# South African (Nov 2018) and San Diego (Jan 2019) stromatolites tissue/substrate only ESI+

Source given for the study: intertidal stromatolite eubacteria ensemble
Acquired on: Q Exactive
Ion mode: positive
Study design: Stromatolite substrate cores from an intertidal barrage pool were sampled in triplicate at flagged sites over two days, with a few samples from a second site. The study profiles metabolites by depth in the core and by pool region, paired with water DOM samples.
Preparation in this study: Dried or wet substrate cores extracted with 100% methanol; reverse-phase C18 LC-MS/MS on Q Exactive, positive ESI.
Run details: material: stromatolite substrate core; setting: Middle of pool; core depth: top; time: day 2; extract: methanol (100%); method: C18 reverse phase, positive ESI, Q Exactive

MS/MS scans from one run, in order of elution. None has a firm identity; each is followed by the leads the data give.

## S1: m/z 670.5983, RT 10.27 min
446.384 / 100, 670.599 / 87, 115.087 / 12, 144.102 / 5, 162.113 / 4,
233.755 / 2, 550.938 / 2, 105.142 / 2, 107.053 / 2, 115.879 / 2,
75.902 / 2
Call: Ion formula probably C40H80NO6+. Confidence 0.89.
Peak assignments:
144.102: C7H14NO2+
446.384: C25H52NO5+
670.599: C40H80NO6+ (precursor)

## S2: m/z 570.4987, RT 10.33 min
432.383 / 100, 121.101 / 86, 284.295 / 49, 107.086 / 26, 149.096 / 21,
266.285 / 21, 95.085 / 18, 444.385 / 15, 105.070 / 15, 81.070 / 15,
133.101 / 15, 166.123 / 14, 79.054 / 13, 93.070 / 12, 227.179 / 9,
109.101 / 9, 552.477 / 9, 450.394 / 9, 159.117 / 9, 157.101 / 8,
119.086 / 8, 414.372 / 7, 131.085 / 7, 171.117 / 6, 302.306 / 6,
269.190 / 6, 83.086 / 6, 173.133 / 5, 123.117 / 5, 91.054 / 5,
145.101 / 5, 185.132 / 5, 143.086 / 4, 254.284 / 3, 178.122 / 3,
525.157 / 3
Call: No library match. Ranked ion formulas (unconfirmed): C36H64N3O2+, score 0.11. By mass alone: 173.133 C13H17+, 171.117 C13H15+, 166.123 C10H16NO+, 159.117 C12H15+, 157.101 C12H13+, 149.096 C10H13O+, 133.101 C10H13+, 131.085 C10H11+, 121.101 C9H13+, 119.086 C9H11+, 109.101 C8H13+, 107.086 C8H11+, 105.070 C8H9+, 95.085 C7H11+, 93.070 C7H9+, 83.086 C6H11+, 81.070 C6H9+, 79.054 C6H7+.

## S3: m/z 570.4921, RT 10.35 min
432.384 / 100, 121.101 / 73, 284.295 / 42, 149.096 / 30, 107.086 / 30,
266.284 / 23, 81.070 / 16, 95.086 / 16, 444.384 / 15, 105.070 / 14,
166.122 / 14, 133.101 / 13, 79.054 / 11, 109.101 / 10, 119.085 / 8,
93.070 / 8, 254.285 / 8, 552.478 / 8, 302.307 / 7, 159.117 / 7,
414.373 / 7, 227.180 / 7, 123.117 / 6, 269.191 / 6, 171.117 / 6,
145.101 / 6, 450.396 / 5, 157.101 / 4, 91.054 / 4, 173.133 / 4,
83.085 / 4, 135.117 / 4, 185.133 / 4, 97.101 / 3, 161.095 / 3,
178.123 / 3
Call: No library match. Ranked ion formulas (unconfirmed): C34H68NO3S+, score 0.13. By mass alone: 171.117 C13H15+, 159.117 C12H15+, 149.096 C10H13O+, 145.101 C11H13+, 133.101 C10H13+, 123.117 C9H15+, 121.101 C9H13+, 119.085 C9H11+, 109.101 C8H13+, 107.086 C8H11+, 105.070 C8H9+, 95.086 C7H11+, 93.070 C7H9+, 81.070 C6H9+, 79.054 C6H7+.

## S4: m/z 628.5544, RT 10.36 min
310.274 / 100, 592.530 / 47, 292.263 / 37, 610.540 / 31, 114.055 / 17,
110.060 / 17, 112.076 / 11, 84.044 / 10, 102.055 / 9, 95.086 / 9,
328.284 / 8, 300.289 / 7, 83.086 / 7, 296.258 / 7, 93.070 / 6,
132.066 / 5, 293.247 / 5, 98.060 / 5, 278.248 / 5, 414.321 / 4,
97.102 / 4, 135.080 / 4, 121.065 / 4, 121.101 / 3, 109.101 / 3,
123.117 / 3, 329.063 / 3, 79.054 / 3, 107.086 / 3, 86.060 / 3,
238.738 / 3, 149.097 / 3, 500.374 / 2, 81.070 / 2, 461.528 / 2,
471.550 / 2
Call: Tentatively the lipid Cer 37:1;O5 (C37H73NO6, [M+H]+). Confidence 0.78.
Peak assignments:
83.086: C6H11+
84.044: C4H6NO+
93.070: C7H9+
95.086: C7H11+
97.102: C7H13+
98.060: C5H8NO+
102.055: C4H8NO2+
110.060: C6H8NO+
112.076: C6H10NO+
114.055: C5H8NO2+
132.066: C5H10NO3+
278.248: C18H32NO+
292.263: C19H34NO+
293.247: C19H33O2+
296.258: C18H34NO2+
300.289: C18H38NO2+
310.274: C19H36NO2+
328.284: C19H38NO3+
414.321: C23H44NO5+
592.530: C37H70NO4+ (2 H2O lost)
610.540: C37H72NO5+ (H2O lost)

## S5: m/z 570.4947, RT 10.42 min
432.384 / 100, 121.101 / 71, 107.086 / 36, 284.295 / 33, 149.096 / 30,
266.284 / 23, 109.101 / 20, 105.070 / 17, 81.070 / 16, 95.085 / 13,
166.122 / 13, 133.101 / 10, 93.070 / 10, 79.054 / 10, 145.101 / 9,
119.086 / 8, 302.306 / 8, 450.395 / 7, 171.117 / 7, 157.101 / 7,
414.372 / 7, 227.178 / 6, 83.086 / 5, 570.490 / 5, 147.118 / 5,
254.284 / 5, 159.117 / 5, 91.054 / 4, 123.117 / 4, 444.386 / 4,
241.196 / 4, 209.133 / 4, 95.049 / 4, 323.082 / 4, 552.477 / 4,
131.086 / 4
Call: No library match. No confident formula. By mass alone: 171.117 C13H15+, 157.101 C12H13+, 149.096 C10H13O+, 145.101 C11H13+, 133.101 C10H13+, 121.101 C9H13+, 119.086 C9H11+, 109.101 C8H13+, 107.086 C8H11+, 105.070 C8H9+, 95.085 C7H11+, 93.070 C7H9+, 83.086 C6H11+, 81.070 C6H9+, 79.054 C6H7+.

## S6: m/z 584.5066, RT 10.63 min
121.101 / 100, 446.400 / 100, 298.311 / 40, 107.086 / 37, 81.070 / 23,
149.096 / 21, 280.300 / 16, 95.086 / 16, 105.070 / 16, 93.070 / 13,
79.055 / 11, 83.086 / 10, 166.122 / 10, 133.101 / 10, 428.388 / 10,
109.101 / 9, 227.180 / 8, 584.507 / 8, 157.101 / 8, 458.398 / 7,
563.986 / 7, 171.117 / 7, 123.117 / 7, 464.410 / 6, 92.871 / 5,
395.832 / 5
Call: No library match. Ranked ion formulas (unconfirmed): C38H66NO3+, score 0.44. By mass alone: 171.117 C13H15+, 157.101 C12H13+, 149.096 C10H13O+, 133.101 C10H13+, 123.117 C9H15+, 121.101 C9H13+, 109.101 C8H13+, 107.086 C8H11+, 105.070 C8H9+, 95.086 C7H11+, 93.070 C7H9+, 83.086 C6H11+, 81.070 C6H9+, 79.055 C6H7+.

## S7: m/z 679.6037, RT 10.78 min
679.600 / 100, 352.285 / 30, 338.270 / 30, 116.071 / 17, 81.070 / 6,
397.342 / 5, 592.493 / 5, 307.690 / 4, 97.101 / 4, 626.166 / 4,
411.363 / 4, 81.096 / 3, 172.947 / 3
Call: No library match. No confident formula. By mass alone: 116.071 C5H10NO2+, 97.101 C7H13+, 81.070 C6H9+.

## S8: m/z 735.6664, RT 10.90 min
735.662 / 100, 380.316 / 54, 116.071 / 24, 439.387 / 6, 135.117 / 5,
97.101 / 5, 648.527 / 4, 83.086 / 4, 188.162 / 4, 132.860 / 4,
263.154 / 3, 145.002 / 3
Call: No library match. No confident formula. By mass alone: 135.117 C10H15+, 116.071 C5H10NO2+, 97.101 C7H13+, 83.086 C6H11+.

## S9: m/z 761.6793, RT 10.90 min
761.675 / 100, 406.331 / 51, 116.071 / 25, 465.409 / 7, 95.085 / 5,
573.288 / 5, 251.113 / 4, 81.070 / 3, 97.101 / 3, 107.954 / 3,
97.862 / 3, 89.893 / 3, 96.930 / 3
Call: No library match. No confident formula. By mass alone: 116.071 C5H10NO2+, 97.101 C7H13+, 95.085 C7H11+, 81.070 C6H9+.

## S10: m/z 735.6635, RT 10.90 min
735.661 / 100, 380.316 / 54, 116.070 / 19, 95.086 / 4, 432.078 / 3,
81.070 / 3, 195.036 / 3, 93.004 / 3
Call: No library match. No confident formula. By mass alone: 116.070 C5H10NO2+, 95.086 C7H11+, 81.070 C6H9+.

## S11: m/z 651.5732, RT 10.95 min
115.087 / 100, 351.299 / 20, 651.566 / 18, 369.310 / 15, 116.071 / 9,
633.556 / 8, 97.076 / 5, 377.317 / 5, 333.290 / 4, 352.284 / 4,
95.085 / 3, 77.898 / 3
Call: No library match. No confident formula. By mass alone: 116.071 C5H10NO2+, 115.087 C5H11N2O+.

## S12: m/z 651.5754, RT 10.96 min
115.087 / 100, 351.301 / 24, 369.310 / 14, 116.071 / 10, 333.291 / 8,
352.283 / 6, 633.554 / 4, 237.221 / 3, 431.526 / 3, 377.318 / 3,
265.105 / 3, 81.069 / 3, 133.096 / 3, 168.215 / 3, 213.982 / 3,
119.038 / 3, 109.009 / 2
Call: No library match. No confident formula. By mass alone: 116.071 C5H10NO2+, 115.087 C5H11N2O+.

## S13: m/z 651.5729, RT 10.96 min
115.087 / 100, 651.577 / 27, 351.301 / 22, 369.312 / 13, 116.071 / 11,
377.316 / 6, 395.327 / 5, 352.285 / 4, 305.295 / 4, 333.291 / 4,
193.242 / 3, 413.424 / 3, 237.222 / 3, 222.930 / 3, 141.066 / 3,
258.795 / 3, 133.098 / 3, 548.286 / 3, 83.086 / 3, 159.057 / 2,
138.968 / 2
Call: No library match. No confident formula. By mass alone: 116.071 C5H10NO2+, 115.087 C5H11N2O+.

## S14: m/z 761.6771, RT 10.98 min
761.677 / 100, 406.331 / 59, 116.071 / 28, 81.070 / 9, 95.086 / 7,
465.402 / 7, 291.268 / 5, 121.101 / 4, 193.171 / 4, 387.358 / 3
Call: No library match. No confident formula. By mass alone: 121.101 C9H13+, 116.071 C5H10NO2+, 95.086 C7H11+, 81.070 C6H9+.

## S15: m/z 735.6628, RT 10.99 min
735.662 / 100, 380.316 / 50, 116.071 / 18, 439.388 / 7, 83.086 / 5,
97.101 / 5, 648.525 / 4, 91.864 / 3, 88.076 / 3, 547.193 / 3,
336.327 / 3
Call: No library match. Ranked ion formulas (unconfirmed): C45H87N2O5+, score 0.35. By mass alone: 116.071 C5H10NO2+, 97.101 C7H13+, 88.076 C4H10NO+, 83.086 C6H11+.

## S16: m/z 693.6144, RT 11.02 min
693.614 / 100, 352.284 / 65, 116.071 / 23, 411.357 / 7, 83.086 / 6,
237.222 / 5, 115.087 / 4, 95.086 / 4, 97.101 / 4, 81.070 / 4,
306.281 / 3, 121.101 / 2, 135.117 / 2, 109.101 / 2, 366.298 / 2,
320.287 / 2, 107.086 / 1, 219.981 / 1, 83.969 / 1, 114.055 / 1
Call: Ion formula probably C42H81N2O5+. This spectrum alone may not be enough to confirm it. Confidence 0.54.
Peak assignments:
81.070: C6H9+
83.086: C6H11+
95.086: C7H11+
97.101: C7H13+
115.087: C5H11N2O+
116.071: C5H10NO2+
237.222: C16H29O+
352.284: C21H38NO3+
411.357: C24H47N2O3+
693.614: C42H81N2O5+ (precursor)
